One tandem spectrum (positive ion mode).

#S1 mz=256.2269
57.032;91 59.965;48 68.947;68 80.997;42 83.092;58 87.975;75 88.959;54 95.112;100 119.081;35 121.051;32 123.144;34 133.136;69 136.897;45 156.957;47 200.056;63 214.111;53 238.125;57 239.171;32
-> Tentative composition C15H30NO2+. RT 767 s.

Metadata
Source: Homo sapiens
Mass spectrometer: Orbitrap Eclipse
Study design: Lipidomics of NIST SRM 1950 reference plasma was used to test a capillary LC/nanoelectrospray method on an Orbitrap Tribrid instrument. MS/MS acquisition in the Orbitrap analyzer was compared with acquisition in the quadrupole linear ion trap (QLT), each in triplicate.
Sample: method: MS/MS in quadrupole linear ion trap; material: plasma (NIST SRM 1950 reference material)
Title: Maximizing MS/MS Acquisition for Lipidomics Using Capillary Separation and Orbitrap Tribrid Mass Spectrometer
Tags: lipidomics, nanoLC, tribrid instrument
